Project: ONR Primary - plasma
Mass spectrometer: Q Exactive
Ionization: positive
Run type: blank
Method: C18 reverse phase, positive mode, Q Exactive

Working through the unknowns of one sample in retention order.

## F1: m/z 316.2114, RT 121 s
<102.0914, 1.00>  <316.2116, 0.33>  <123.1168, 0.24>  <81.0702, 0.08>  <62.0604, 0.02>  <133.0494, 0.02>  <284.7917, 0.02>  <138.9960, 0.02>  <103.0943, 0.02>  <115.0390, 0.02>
Likely formula C16H29NO5 ([M+H]+, ion C16H30NO5+). Likely class: Fatty Acyls.
Possible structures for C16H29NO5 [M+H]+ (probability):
- COC(=O)CCC(=O)OCCN1C(C)(C)CC(O)CC1(C)C 11%
- CC1(C)CC(OC(=O)CCCC(=O)O)CC(C)(C)N1CCO (in silico) 3%
- COC(=O)CCC(=O)OC1CC(C)(C)N(CCO)C(C)(C)C1 (in silico) 3%
- something else 83%
Annotated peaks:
- m/z 81.0702 C6H9+
- m/z 102.0914 C5H12NO+
- m/z 123.1168 C9H15+ (loss of C7H15NO5)
- m/z 316.2116 C16H30NO5+ (precursor)

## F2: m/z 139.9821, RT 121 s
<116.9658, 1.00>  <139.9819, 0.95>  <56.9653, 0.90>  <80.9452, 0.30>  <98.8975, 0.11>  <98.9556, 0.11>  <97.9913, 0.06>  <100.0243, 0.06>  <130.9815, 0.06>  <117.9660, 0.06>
Reads as inorganic or metal-containing ion.

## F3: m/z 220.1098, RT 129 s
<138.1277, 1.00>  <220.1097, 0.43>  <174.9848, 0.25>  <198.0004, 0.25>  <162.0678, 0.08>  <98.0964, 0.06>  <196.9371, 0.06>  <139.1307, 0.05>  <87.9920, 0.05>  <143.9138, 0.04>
Fragments with one fitting formula: 138.1277 C9H16N+, 98.0964 C6H12N+.

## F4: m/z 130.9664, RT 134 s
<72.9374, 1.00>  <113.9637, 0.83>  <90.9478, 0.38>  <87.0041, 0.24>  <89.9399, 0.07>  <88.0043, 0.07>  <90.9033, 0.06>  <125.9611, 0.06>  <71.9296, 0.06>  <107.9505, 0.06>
Reads as inorganic or metal-containing ion.

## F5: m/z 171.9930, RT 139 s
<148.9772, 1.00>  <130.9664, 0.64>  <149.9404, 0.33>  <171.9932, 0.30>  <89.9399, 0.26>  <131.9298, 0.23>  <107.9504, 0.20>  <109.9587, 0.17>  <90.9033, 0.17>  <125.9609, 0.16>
Reads as inorganic or metal-containing ion.

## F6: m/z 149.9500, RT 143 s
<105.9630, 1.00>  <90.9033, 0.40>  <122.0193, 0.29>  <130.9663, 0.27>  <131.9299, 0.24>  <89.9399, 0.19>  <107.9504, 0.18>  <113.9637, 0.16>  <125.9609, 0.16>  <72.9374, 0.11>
Reads as inorganic or metal-containing ion.

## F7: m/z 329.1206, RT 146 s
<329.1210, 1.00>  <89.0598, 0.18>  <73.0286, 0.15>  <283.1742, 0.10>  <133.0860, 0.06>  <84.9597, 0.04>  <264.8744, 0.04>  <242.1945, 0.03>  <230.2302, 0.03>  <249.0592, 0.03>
Fragments with one fitting formula: 133.0860 C6H13O3+, 89.0598 C4H9O2+, 73.0286 C3H5O2+.

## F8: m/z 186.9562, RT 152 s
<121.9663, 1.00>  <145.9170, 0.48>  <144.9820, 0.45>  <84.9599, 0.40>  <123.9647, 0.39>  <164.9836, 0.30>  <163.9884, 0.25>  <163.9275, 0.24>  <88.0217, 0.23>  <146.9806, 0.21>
Reads as inorganic or metal-containing ion.

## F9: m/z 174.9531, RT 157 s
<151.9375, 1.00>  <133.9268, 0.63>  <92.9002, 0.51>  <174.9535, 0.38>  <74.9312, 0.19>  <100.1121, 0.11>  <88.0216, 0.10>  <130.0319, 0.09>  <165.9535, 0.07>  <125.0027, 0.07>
Reads as inorganic or metal-containing ion.

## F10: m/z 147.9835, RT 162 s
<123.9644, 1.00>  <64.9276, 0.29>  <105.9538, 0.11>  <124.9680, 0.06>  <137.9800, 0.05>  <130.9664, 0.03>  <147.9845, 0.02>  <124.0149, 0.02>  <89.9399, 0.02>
Reads as inorganic or metal-containing ion.

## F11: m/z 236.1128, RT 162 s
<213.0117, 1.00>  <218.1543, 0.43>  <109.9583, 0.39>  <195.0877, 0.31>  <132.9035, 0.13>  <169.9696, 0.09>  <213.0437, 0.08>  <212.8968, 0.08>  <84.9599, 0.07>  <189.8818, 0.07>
No annotation.

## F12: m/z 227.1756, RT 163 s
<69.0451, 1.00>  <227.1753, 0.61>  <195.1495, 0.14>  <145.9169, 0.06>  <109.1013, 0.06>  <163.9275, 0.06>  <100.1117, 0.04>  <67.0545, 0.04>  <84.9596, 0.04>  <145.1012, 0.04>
Likely formula C12H22N2O2 ([M+H]+, ion C12H23N2O2+).
Annotated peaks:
- m/z 69.0451 C3H5N2+ (loss of C9H18O2)
- m/z 109.1013 C8H13+ (loss of C4H10N2O2)
- m/z 195.1495 C11H19N2O+ (loss of CH4O)
- m/z 227.1753 C12H23N2O2+ (precursor)

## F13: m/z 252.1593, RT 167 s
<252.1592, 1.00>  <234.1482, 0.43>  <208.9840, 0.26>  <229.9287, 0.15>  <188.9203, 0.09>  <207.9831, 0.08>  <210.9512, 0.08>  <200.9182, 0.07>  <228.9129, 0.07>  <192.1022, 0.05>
Tentative composition C14H22NO3+.

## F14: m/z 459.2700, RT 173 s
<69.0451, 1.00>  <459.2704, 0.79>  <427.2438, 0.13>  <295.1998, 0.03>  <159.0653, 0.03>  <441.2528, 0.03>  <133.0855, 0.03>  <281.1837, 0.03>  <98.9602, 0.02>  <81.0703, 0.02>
Formula candidates: C22H39N2O8+ (score 0.37, explains 79%). Mass differences fit CH4O to 427.2438. Fragments with one fitting formula: 69.0451 C3H5N2+.

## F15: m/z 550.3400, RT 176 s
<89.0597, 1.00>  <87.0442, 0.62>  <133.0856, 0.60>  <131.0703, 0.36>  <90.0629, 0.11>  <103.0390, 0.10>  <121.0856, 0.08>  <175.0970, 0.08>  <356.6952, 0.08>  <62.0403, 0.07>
Likely formula C23H48O13 ([M+NH4]+, ion C23H52NO13+).
Annotated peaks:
- m/z 87.0442 C4H7O2+
- m/z 89.0597 C4H9O2+
- m/z 103.0390 C4H7O3+
- m/z 121.0856 C5H13O3+
- m/z 131.0703 C6H11O3+
- m/z 133.0856 C6H13O3+
- m/z 175.0970 C8H15O4+

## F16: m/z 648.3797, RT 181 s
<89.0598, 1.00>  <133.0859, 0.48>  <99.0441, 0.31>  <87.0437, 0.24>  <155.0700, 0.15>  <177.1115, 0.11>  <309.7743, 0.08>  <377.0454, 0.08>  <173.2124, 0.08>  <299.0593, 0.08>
Likely formula C28H54O15 ([M+NH4]+, ion C28H58NO15+).
Possible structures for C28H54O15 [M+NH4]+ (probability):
- O=C(O)CCCCC(=O)OCCOCCOCCOCCOCCOCCOCCOCCOCCOCCOCCO 20%
- OCCOCCOCCOCCOCCOCCOC1COC2C(OCCOCCOCCOCCOCCO)COC12 (in silico) 5%
- something else 75%
Annotated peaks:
- m/z 87.0437 C4H7O2+
- m/z 89.0598 C4H9O2+
- m/z 99.0441 C5H7O2+
- m/z 133.0859 C6H13O3+
- m/z 155.0700 C8H11O3+
- m/z 177.1115 C8H17O4+

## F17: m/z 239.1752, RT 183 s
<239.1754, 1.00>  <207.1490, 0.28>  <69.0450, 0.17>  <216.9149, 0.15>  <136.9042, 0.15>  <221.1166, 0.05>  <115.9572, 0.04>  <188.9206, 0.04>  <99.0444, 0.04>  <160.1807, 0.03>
Tentative composition C13H23N2O2+.

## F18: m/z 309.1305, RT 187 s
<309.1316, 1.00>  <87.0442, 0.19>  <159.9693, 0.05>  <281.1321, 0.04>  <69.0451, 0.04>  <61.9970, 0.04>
Fragments with one fitting formula: 87.0442 C4H7O2+, 69.0451 C3H5N2+.

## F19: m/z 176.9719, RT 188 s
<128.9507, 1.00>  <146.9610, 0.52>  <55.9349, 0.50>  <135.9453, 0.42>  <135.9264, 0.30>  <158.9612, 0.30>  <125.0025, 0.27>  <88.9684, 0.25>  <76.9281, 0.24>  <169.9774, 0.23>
Reads as inorganic or metal-containing ion.

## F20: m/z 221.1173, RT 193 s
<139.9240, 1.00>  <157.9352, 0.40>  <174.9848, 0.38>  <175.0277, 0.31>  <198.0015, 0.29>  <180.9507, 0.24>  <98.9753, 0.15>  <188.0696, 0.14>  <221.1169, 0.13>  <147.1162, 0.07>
Tentative composition C13H17O3+. Another ion of the same compound would help confirm this. Some main peaks are unassigned, so the spectrum may be mixed.

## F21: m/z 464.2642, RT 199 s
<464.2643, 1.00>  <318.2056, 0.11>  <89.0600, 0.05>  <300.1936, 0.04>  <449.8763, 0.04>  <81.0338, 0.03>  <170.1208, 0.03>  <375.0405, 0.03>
Tentative composition C25H38NO7+.
Annotated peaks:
- m/z 81.0338 C5H5O+
- m/z 318.2056 C19H28NO3+ (loss of C6H10O4)
- m/z 464.2643 C25H38NO7+ (precursor)

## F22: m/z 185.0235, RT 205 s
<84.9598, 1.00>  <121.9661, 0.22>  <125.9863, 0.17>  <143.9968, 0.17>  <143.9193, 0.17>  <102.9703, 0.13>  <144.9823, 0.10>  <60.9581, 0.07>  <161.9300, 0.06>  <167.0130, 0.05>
Reads as inorganic or metal-containing ion.

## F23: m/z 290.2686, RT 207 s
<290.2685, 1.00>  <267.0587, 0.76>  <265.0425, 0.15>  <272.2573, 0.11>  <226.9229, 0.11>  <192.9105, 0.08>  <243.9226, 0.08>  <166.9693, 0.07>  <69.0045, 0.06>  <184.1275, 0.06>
Ion formula C16H36NO3+; adduct and structure open. This scan alone may not settle the call.

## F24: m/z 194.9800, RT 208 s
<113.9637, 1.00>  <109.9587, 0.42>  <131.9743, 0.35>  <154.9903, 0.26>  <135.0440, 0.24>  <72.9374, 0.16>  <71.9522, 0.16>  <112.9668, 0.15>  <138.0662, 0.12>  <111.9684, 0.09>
Reads as inorganic or metal-containing ion.

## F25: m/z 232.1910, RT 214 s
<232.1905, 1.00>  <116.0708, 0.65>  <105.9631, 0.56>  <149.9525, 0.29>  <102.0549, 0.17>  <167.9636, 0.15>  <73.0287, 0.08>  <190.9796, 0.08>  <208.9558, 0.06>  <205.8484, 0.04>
Tentative composition C12H26NO3+. This scan alone may not settle the call.

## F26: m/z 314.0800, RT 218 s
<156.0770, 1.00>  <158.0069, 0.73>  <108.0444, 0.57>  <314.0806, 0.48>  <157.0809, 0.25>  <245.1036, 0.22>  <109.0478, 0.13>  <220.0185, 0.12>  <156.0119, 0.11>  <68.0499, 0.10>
Fragments with one fitting formula: 156.0770 C6H10N3O2+, 108.0444 C6H6NO+, 68.0499 C4H6N+.

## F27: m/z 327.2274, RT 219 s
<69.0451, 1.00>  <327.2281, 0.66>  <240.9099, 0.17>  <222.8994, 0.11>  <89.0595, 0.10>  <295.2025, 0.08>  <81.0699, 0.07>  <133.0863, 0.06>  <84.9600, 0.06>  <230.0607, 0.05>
Formula candidates: C17H31N2O4+ (score 0.63, explains 62%). Assuming C17H31N2O4+: assigned ions: 295.2025 C16H27N2O3+, 81.0699 C6H9+, 69.0451 C3H5N2+.

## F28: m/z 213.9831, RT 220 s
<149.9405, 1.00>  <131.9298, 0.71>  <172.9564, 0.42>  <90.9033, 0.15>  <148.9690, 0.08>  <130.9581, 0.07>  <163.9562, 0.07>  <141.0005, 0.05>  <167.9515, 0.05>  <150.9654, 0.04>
Reads as inorganic or metal-containing ion.

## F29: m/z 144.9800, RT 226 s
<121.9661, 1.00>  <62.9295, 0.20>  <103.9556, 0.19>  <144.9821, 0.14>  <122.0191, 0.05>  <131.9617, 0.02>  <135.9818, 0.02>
Reads as inorganic or metal-containing ion.

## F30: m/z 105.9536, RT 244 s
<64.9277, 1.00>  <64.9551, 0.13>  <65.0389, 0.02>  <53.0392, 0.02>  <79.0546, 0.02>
Reads as inorganic or metal-containing ion.
